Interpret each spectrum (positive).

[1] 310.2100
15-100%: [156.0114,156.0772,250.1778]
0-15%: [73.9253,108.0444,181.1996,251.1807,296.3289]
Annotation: Small ions: 108.0444 C6H6NO+. No formula scored well. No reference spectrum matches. Observed at 223 s.

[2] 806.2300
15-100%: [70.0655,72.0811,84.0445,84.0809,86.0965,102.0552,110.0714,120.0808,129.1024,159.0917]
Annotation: Small ions: 110.0714 C5H8N3+, 86.0965 C5H12N+, 84.0809 C5H10N+, 84.0445 C4H6NO+, 70.0655 C4H8N+. No formula scored well. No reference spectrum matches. Observed at 243 s.

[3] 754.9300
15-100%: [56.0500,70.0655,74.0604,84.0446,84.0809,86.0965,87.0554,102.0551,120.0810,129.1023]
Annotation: Small ions: 129.1023 C6H13N2O+, 86.0965 C5H12N+, 84.0809 C5H10N+, 84.0446 C4H6NO+, 70.0655 C4H8N+. No formula scored well. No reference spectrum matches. Observed at 245 s.

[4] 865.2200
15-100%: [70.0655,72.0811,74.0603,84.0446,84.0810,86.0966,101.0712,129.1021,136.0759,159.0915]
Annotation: Small ions: 136.0759 C8H10NO+, 86.0966 C5H12N+, 84.0446 C4H6NO+, 72.0811 C4H10N+, 70.0655 C4H8N+. No formula scored well. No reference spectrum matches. Observed at 249 s.

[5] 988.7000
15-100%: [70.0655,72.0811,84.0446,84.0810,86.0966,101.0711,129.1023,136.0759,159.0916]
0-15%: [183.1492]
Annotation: Small ions: 136.0759 C8H10NO+, 86.0966 C5H12N+, 84.0810 C5H10N+, 72.0811 C4H10N+, 70.0655 C4H8N+. No formula scored well. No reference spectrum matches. Observed at 251 s.

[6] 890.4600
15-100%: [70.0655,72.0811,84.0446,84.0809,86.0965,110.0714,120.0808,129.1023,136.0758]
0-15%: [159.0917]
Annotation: Small ions: 129.1023 C6H13N2O+, 86.0965 C5H12N+, 84.0809 C5H10N+, 72.0811 C4H10N+, 70.0655 C4H8N+. No formula scored well. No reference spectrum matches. Observed at 278 s.

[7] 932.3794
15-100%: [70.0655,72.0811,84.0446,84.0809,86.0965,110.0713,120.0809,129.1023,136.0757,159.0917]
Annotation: Small ions: 120.0809 C8H10N+, 86.0965 C5H12N+, 84.0446 C4H6NO+, 72.0811 C4H10N+, 70.0655 C4H8N+. No formula scored well. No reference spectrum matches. Observed at 284 s.

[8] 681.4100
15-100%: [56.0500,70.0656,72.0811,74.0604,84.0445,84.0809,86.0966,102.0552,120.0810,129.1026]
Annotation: Small ions: 129.1026 C6H13N2O+, 86.0966 C5H12N+, 84.0809 C5H10N+, 84.0445 C4H6NO+, 70.0656 C4H8N+. No formula scored well. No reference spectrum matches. Observed at 317 s.

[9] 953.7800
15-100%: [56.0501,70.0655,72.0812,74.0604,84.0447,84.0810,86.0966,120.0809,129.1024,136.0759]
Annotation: Small ions: 129.1024 C6H13N2O+, 120.0809 C8H10N+, 86.0966 C5H12N+, 84.0810 C5H10N+, 70.0655 C4H8N+. No formula scored well. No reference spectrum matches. Observed at 331 s.

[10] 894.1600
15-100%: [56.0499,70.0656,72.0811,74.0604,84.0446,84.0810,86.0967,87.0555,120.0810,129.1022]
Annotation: Small ions: 129.1022 C6H13N2O+, 86.0967 C5H12N+, 84.0810 C5H10N+, 84.0446 C4H6NO+, 70.0656 C4H8N+. No formula scored well. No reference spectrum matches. Observed at 375 s.

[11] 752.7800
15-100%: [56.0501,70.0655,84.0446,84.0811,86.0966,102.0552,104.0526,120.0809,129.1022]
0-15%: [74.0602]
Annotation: Small ions: 129.1022 C6H13N2O+, 120.0809 C8H10N+, 86.0966 C5H12N+, 84.0811 C5H10N+, 84.0446 C4H6NO+. No formula scored well. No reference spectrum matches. Observed at 376 s.

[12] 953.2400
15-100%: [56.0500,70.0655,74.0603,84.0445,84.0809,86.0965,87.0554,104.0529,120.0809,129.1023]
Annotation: Small ions: 129.1023 C6H13N2O+, 86.0965 C5H12N+, 84.0809 C5H10N+, 84.0445 C4H6NO+, 70.0655 C4H8N+. No formula scored well. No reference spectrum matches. Observed at 721 s.

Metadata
Organism: Mus musculus
Mass spectrometer: Q Exactive
Preparation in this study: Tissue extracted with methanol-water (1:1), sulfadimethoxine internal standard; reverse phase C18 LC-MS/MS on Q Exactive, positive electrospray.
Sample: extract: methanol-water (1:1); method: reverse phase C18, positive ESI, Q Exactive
Project: ABX 3D Mouse Plates 1-16
